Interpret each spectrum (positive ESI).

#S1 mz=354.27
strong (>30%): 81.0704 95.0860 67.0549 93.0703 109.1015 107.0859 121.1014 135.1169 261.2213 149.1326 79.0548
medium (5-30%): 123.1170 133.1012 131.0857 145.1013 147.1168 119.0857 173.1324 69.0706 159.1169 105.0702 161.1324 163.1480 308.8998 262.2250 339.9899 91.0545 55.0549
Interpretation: Low-mass fragments fit 149.1326 C11H17+, 109.1015 C8H13+, 107.0859 C8H11+, 95.0860 C7H11+, 93.0703 C7H9+, 81.0704 C6H9+, 79.0548 C6H7+, 67.0549 C5H7+. RT 6.6 min.

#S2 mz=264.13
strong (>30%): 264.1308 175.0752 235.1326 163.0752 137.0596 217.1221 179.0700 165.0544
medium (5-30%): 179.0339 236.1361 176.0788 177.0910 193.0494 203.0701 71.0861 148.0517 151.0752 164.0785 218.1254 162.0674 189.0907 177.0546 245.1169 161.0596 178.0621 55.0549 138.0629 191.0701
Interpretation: Reads as calcium adduct ion (CaC10H26NO2S+). Estimated probability 0.56. RT 6.6 min.

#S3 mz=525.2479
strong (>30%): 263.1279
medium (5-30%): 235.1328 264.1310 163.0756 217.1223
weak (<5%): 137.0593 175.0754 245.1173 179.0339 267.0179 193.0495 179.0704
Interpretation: The ion at 263.1279 would be the monomer if this is a proton-bound dimer. RT 6.7 min.

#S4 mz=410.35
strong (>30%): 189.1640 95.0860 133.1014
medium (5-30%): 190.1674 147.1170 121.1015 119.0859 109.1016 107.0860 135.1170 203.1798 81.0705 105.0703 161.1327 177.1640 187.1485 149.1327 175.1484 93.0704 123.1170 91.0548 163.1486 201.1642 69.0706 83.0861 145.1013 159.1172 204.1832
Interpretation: Composition C29H45O+; not identified further. The selected precursor is its M+1 isotope peak. Estimated probability 0.96. RT 6.7 min.

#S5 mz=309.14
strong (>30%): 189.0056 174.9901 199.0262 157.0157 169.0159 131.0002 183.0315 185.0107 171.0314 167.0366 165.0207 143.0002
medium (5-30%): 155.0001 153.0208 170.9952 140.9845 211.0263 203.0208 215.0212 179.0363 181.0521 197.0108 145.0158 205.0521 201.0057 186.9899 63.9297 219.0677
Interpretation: Reads as nickel adduct ion (NiC13H31O2S+). Estimated probability 0.58. RT 6.7 min.

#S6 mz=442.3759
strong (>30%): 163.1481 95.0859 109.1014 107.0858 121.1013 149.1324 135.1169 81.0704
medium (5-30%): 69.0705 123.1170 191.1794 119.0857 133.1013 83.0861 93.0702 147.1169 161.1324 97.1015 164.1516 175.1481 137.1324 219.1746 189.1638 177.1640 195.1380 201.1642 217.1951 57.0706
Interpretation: Composition C30H49O2+; not identified further. The selected precursor is its M+1 isotope peak. Estimated probability 0.96. RT 6.7 min.

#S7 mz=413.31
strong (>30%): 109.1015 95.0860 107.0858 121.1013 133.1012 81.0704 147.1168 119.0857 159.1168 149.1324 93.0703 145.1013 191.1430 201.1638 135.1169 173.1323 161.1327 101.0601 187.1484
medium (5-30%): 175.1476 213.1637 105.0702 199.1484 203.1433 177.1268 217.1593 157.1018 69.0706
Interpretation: Low-mass fragments fit 159.1168 C12H15+, 149.1324 C11H17+, 119.0857 C9H11+, 109.1015 C8H13+, 107.0858 C8H11+, 95.0860 C7H11+, 93.0703 C7H9+, 81.0704 C6H9+. RT 6.7 min.

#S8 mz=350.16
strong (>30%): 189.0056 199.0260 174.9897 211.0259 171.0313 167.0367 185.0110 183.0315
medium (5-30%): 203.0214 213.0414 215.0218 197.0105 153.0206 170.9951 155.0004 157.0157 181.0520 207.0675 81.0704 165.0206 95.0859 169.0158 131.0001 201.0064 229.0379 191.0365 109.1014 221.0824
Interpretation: Reads as nickel adduct ion (NiC15H32O5+). Estimated probability 0.63. RT 6.7 min.

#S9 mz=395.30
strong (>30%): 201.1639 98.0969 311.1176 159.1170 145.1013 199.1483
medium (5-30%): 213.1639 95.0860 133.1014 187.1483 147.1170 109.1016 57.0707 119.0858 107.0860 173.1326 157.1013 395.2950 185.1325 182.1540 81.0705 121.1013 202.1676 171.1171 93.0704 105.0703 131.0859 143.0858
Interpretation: Low-mass fragments fit 159.1170 C12H15+, 145.1013 C11H13+, 119.0858 C9H11+, 109.1016 C8H13+, 107.0860 C8H11+, 98.0969 C6H12N+, 95.0860 C7H11+, 57.0707 C4H9+. RT 6.7 min.

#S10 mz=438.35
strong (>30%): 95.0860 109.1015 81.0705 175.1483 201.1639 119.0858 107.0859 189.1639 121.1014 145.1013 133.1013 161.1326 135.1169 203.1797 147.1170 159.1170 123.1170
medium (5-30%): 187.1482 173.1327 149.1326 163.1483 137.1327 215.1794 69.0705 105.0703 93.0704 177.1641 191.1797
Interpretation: Low-mass fragments fit 161.1326 C12H17+, 159.1170 C12H15+, 145.1013 C11H13+, 119.0858 C9H11+, 109.1015 C8H13+, 107.0859 C8H11+, 95.0860 C7H11+, 81.0705 C6H9+. RT 6.7 min.

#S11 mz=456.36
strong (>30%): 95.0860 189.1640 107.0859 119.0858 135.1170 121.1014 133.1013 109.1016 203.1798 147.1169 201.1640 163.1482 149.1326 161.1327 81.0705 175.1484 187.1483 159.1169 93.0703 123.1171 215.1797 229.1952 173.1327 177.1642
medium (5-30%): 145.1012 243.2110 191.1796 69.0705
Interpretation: Low-mass fragments fit 163.1482 C12H19+, 161.1327 C12H17+, 149.1326 C11H17+, 119.0858 C9H11+, 109.1016 C8H13+, 107.0859 C8H11+, 95.0860 C7H11+, 81.0705 C6H9+. RT 6.7 min.

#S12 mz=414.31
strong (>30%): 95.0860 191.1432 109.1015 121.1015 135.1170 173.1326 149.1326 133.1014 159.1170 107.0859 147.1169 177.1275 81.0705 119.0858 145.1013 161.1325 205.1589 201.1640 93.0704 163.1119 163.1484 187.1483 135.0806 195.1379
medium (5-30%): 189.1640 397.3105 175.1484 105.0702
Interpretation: Low-mass fragments fit 173.1326 C13H17+, 159.1170 C12H15+, 149.1326 C11H17+, 119.0858 C9H11+, 109.1015 C8H13+, 107.0859 C8H11+, 95.0860 C7H11+, 81.0705 C6H9+. RT 6.7 min.

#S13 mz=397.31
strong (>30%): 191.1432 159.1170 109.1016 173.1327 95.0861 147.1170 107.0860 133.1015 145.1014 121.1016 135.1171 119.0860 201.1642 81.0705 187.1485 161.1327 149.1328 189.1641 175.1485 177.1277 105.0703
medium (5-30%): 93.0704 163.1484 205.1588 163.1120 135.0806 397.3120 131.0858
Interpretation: Low-mass fragments fit 173.1327 C13H17+, 159.1170 C12H15+, 145.1014 C11H13+, 119.0860 C9H11+, 109.1016 C8H13+, 107.0860 C8H11+, 95.0861 C7H11+, 81.0705 C6H9+. RT 6.8 min.

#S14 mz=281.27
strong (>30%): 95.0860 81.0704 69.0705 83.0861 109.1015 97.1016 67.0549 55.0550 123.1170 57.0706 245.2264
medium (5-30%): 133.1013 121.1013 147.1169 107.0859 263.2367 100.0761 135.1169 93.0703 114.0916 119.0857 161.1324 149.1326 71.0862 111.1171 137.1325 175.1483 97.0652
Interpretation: Low-mass fragments fit 81.0704 C6H9+, 71.0862 C5H11+, 69.0705 C5H9+, 67.0549 C5H7+, 57.0706 C4H9+, 55.0550 C4H7+. RT 6.8 min.

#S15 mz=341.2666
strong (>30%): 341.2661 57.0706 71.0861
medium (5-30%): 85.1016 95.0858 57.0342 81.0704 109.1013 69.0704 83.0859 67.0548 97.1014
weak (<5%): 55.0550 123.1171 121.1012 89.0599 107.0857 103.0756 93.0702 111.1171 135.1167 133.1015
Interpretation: Low-mass fragments fit 109.1013 C8H13+, 95.0858 C7H11+, 85.1016 C6H13+, 81.0704 C6H9+, 71.0861 C5H11+, 69.0704 C5H9+, 57.0706 C4H9+, 57.0342 C3H5O+. RT 6.8 min.

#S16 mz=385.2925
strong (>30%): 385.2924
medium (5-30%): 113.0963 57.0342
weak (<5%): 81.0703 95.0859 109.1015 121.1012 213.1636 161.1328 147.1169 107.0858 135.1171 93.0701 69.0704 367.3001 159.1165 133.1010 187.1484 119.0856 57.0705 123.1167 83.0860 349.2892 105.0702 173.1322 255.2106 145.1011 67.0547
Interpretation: Low-mass fragments fit 161.1328 C12H17+, 113.0963 C7H13O+, 109.1015 C8H13+, 107.0858 C8H11+, 95.0859 C7H11+, 93.0701 C7H9+, 81.0703 C6H9+, 57.0342 C3H5O+. RT 6.8 min.

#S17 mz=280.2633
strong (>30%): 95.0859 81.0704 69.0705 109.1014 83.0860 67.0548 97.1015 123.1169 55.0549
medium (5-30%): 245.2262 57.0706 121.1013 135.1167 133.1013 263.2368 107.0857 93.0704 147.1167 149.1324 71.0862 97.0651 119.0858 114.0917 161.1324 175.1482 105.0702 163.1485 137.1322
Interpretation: Low-mass fragments fit 109.1014 C8H13+, 97.1015 C7H13+, 95.0859 C7H11+, 83.0860 C6H11+, 81.0704 C6H9+, 69.0705 C5H9+, 67.0548 C5H7+, 55.0549 C4H7+. RT 6.8 min.

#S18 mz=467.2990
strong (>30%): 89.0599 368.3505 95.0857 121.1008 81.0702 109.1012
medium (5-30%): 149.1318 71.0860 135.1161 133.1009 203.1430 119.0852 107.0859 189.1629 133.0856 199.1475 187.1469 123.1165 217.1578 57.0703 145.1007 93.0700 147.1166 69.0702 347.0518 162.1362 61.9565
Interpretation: Low-mass fragments fit 119.0852 C9H11+, 109.1012 C8H13+, 107.0859 C8H11+, 95.0857 C7H11+, 89.0599 C4H9O2+, 81.0702 C6H9+, 71.0860 C5H11+, 57.0703 C4H9+. Commonly read as 89.0599 (polyethylene glycol unit), though other structures fit. RT 6.8 min.

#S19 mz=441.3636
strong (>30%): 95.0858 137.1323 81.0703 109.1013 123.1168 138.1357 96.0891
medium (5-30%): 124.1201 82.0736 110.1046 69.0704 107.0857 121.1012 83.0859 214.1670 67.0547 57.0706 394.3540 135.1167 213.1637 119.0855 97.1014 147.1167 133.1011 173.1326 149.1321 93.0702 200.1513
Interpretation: Low-mass fragments fit 137.1323 C10H17+, 109.1013 C8H13+, 107.0857 C8H11+, 95.0858 C7H11+, 83.0859 C6H11+, 81.0703 C6H9+, 69.0704 C5H9+, 67.0547 C5H7+. RT 6.8 min.

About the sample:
Source: Euphorbiaceae
Instrument: Q-Exactive Plus
Preparation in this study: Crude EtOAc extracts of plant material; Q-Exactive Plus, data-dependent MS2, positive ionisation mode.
Material: plant crude extract
Extract: ethyl acetate
Method: Q-Exactive Plus, ddMS2, positive mode
Setting: New Caledonia
Title: New Caledonian Euphorbiaceae part1
Tags: euphorbiaceae, new-caledonia
